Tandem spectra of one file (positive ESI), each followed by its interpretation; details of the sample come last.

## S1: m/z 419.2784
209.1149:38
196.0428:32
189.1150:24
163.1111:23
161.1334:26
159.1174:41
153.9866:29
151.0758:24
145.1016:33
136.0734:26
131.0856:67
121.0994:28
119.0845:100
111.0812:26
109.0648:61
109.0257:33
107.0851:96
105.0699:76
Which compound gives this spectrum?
Ion formula probably C25H39O5+. Observed at 469 s.
Peaks:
  105.0699 C8H9+
  107.0851 C8H11+
  109.0648 C7H9O+
  111.0812 C7H11O+
  119.0845 C9H11+
  131.0856 C10H11+
  145.1016 C11H13+
  151.0758 C9H11O2+
  159.1174 C12H15+
  163.1111 C11H15O+
  209.1149 C12H17O3+

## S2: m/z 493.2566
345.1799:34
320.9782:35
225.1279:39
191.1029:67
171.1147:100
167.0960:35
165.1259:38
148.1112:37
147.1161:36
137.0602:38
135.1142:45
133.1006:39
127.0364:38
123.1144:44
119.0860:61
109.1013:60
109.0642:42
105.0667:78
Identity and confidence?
Low-mass fragments fit 119.0860 C9H11+, 109.1013 C8H13+. No confident formula. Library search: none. Observed at 470 s.

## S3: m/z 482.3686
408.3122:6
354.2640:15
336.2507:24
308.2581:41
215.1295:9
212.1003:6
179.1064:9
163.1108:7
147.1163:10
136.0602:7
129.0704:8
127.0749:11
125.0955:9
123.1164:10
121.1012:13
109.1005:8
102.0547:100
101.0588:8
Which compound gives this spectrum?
Low-mass fragments fit 147.1163 C11H15+, 129.0704 C10H9+, 123.1164 C9H15+, 102.0547 C4H8NO2+. No confident formula. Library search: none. Observed at 493 s.

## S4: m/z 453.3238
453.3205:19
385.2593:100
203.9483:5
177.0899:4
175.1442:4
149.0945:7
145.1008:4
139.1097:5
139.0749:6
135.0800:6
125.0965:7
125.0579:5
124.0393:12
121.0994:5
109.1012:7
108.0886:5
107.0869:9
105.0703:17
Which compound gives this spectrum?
Neutral losses: C5H8 to 385.2593. Low-mass fragments fit 125.0965 C8H13O+, 109.1012 C8H13+, 105.0703 C8H9+. No confident formula. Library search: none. Observed at 474 s.

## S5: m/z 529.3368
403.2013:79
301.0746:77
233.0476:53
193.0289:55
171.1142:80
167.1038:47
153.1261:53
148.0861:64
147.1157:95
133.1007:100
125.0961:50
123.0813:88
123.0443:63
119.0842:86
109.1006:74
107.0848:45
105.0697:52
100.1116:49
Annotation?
Low-mass fragments fit 123.0813 C8H11O+, 109.1006 C8H13+, 105.0697 C8H9+, 100.1116 C6H14N+. No confident formula. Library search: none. Observed at 488 s.

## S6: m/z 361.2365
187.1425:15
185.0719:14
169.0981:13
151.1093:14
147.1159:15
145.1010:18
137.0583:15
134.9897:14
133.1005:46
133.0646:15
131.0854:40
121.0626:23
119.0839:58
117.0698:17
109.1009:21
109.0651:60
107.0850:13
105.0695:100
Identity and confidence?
Likely formula C22H32O4 ([M+H]+, ion C22H33O4+). Observed at 474 s.
Peaks:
  105.0695 C8H9+
  107.0850 C8H11+
  109.0651 C7H9O+
  109.1009 C8H13+
  117.0698 C9H9+
  119.0839 C9H11+
  131.0854 C10H11+
  133.0646 C9H9O+
  137.0583 C8H9O2+
  145.1010 C11H13+
  147.1159 C11H15+

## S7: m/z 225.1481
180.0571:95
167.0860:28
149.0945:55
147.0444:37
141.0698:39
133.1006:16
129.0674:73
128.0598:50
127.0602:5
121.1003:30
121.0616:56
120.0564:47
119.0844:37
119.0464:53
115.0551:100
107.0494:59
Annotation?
Ion formula probably C13H21O3+. Some main peaks are unassigned, so the spectrum may be mixed. Observed at 488 s.

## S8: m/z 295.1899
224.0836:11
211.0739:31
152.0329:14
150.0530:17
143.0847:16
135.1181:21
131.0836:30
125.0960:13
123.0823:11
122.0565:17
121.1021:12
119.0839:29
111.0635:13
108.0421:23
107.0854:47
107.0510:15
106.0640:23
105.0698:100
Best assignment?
Ion formula probably C17H27O4+. Observed at 471 s.
Peaks:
  105.0698 C8H9+
  107.0854 C8H11+
  119.0839 C9H11+
  125.0960 C8H13O+
  143.0847 C11H11+

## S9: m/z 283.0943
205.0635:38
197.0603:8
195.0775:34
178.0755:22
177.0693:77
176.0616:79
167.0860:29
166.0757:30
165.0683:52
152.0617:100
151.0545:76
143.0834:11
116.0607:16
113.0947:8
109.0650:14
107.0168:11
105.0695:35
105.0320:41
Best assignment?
Low-mass fragments fit 105.0695 C8H9+. Formula candidates: C15H16NaO4+ (97% of fragment height). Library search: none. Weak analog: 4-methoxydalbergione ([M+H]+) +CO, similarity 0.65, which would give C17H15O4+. Observed at 474 s.

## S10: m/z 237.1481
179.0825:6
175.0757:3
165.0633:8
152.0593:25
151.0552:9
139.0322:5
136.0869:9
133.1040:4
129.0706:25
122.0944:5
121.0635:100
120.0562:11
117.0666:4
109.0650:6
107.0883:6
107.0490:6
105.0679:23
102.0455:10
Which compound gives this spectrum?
Ion formula probably C14H21O3+. Observed at 476 s.
Peaks:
  107.0490 C7H7O+
  109.0650 C7H9O+
  121.0635 C8H9O+
  129.0706 C10H9+

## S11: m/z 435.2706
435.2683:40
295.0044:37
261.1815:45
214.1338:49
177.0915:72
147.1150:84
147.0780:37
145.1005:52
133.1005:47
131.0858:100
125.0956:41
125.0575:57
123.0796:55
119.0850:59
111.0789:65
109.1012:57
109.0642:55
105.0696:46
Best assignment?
Low-mass fragments fit 145.1005 C11H13+, 131.0858 C10H11+, 119.0850 C9H11+, 109.1012 C8H13+, 105.0696 C8H9+. No confident formula. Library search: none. Observed at 470 s.

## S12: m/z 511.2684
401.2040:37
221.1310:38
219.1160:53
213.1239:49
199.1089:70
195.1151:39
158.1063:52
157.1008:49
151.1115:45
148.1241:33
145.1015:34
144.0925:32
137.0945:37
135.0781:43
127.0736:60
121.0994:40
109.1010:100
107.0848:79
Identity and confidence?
Low-mass fragments fit 157.1008 C12H13+, 145.1015 C11H13+, 109.1010 C8H13+. No confident formula. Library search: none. Observed at 489 s.

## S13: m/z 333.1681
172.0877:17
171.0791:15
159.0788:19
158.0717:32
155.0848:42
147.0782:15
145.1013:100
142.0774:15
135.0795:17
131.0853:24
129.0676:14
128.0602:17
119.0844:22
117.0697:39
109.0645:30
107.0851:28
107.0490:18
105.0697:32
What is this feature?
Likely formula C19H24O5 ([M+H]+, ion C19H25O5+). Likely class: Prenol lipids. Observed at 496 s.
Peaks:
  105.0697 C8H9+
  107.0490 C7H7O+
  107.0851 C8H11+
  109.0645 C7H9O+
  117.0697 C9H9+
  119.0844 C9H11+
  131.0853 C10H11+
  135.0795 C9H11O+
  145.1013 C11H13+
  155.0848 C12H11+
  159.0788 C11H11O+
  171.0791 C12H11O+
Possible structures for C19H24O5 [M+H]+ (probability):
  0.16 Arnicolide D, C=C(C)C(=O)OC1C2C(CC(C)C3C=CC(=O)C31C)OC(=O)C2C
  0.07 Trichothecin, CC=CC(=O)OC1CC2OC3C=C(C)C(=O)CC3(C)C1(C)C21CO1
  0.77 something else

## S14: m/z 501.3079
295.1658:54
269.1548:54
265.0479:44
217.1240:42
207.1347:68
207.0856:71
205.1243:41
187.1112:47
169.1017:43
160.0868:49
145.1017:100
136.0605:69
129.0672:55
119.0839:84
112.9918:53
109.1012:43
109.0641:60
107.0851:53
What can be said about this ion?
Low-mass fragments fit 145.1017 C11H13+, 109.1012 C8H13+, 107.0851 C8H11+. No confident formula. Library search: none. Observed at 489 s.

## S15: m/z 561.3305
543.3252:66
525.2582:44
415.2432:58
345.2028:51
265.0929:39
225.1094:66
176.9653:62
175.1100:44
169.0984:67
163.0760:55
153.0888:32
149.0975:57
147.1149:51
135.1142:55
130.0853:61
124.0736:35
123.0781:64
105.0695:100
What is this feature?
Low-mass fragments fit 105.0695 C8H9+. No confident formula. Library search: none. Observed at 487 s.

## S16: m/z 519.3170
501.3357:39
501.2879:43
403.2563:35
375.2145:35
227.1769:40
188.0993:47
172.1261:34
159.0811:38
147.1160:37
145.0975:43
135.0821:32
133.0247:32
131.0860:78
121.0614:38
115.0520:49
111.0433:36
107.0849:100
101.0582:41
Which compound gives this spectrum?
Low-mass fragments fit 131.0860 C10H11+. No confident formula. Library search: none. Observed at 488 s.

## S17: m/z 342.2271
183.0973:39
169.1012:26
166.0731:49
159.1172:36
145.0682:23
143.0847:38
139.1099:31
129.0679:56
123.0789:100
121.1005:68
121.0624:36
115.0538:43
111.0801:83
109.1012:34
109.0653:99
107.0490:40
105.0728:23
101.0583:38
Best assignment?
Ion formula probably C18H32NO5+. Observed at 492 s.
Peaks:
  101.0583 C5H9O2+
  107.0490 C7H7O+
  109.0653 C7H9O+
  109.1012 C8H13+
  111.0801 C7H11O+
  115.0538 C9H7+
  123.0789 C8H11O+
  139.1099 C9H15O+
  143.0847 C11H11+
  159.1172 C12H15+
  169.1012 C13H13+

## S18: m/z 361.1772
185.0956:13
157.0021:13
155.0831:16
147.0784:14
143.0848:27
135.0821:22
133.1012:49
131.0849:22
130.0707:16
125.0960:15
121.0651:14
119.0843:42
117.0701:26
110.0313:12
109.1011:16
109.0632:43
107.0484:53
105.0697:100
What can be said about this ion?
Low-mass fragments fit 143.0848 C11H11+, 131.0849 C10H11+, 117.0701 C9H9+, 109.1011 C8H13+, 105.0697 C8H9+. No confident formula. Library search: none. Observed at 471 s.

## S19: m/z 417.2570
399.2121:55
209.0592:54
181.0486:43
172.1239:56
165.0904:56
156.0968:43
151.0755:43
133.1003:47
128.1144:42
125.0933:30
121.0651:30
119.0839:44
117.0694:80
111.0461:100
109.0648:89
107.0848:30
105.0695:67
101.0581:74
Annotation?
Low-mass fragments fit 117.0694 C9H9+, 105.0695 C8H9+. No confident formula. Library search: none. Observed at 489 s.

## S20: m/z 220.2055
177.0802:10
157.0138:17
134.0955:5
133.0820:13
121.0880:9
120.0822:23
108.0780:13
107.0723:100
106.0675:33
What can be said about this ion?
Ion formula probably C15H26N+. Observed at 486 s.

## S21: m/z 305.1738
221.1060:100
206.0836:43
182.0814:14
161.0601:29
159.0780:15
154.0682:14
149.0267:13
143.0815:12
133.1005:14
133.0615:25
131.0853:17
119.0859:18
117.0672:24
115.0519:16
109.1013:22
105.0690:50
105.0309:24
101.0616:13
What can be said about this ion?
Ion formula probably C18H25O4+. A better scan would help confirm this. Some main peaks are unassigned, so the spectrum may be mixed. Observed at 483 s.

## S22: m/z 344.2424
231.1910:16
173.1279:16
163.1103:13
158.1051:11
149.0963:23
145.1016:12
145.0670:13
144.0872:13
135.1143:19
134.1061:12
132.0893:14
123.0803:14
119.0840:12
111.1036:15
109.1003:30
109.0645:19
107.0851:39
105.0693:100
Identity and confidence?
Ion formula probably C18H34NO5+. Observed at 474 s.
Peaks:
  105.0693 C8H9+
  107.0851 C8H11+
  109.0645 C7H9O+
  109.1003 C8H13+
  119.0840 C9H11+
  123.0803 C8H11O+
  145.1016 C11H13+
  149.0963 C10H13O+
  163.1103 C11H15O+

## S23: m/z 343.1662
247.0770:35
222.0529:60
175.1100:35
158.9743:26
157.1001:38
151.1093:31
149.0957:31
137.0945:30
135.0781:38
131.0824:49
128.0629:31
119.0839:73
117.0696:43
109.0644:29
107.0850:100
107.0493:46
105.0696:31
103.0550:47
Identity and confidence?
Low-mass fragments fit 117.0696 C9H9+, 107.0850 C8H11+, 105.0696 C8H9+, 103.0550 C8H7+. No confident formula. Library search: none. Observed at 481 s.

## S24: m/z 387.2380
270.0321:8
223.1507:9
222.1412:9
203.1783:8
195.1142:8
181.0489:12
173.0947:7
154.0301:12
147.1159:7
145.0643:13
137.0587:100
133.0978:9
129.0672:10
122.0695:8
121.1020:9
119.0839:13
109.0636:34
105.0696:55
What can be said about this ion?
Ion formula probably C20H35O7+. Another ion of the same compound would help confirm this. Observed at 479 s.
Peaks:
  105.0696 C8H9+
  109.0636 C7H9O+
  119.0839 C9H11+
  137.0587 C8H9O2+
  145.0643 C10H9O+
  147.1159 C11H15+
  173.0947 C12H13O+
  181.0489 C9H9O4+
  203.1783 C15H23+

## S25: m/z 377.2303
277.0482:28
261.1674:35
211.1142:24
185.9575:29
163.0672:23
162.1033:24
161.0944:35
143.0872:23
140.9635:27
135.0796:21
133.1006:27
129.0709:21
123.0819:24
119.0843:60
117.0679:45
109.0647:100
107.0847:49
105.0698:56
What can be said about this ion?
Ion formula probably C22H33O5+. Observed at 492 s.
Peaks:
  105.0698 C8H9+
  107.0847 C8H11+
  109.0647 C7H9O+
  119.0843 C9H11+
  135.0796 C9H11O+
  161.0944 C11H13O+
  261.1674 C13H25O5+

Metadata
Organism or sample type: Oldenlandia diffusa
Acquired on: 6545 Q-TOF LC/MS
Preparation in this study: 50% ethanol extract; LC-Q-TOF (Agilent 6545), positive ion mode, data-dependent acquisition.
Material: herbal medicine (traditional Chinese medicine) extract
Extract: 50% ethanol
Dataset: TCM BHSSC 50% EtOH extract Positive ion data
